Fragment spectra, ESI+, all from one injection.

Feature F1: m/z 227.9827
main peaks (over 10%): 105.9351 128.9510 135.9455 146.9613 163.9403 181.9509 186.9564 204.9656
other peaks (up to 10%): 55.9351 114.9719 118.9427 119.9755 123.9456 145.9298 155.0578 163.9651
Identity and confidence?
Likely inorganic or metal-containing ion. tR 6.0 min.

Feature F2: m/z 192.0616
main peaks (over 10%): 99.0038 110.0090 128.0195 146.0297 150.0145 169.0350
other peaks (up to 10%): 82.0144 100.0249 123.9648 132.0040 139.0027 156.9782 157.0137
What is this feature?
Losses from the precursor: C3H6 to 150.0145. tR 6.0 min.

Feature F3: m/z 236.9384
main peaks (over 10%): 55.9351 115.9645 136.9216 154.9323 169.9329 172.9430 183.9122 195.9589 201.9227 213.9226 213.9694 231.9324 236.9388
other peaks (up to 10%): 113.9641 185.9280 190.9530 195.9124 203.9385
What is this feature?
Likely inorganic or metal-containing ion. tR 6.0 min.

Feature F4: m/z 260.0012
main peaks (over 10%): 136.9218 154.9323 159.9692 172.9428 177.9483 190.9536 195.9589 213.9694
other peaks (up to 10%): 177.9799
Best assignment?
Likely inorganic or metal-containing ion. tR 6.0 min.

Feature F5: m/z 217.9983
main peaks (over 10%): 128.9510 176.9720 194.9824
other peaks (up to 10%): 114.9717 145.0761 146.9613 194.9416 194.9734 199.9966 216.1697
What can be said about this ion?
Likely inorganic or metal-containing ion. tR 6.0 min.

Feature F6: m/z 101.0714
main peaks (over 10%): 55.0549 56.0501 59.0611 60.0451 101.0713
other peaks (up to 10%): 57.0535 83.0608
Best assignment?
Losses from the precursor: C2H2O to 59.0611, CH3NO to 56.0501. Formula candidates: C4H9N2O+ 0.70. Top candidate: [M+H]+ of C4H8N2O. Under C4H9N2O+: fragment formulas: 83.0608 C4H7N2+, 60.0451 C2H6NO+, 59.0611 C2H7N2+, 56.0501 C3H6N+. tR 6.0 min.

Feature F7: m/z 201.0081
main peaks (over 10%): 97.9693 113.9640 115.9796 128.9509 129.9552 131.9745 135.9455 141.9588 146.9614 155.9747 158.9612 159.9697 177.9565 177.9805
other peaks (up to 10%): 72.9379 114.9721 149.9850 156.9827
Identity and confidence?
Likely inorganic or metal-containing ion. tR 6.0 min.

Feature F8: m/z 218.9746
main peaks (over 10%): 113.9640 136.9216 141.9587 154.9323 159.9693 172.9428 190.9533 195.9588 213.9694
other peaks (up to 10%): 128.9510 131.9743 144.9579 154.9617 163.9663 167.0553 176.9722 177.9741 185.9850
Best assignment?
Likely inorganic or metal-containing ion. tR 6.0 min.

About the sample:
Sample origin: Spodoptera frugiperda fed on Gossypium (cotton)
MS platform: Q Exactive
Preparation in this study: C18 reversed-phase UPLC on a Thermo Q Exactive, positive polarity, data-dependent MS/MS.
Material: larval midgut content
Method: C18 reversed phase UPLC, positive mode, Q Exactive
Data set: Massive Cotton pos gutcontent faeces
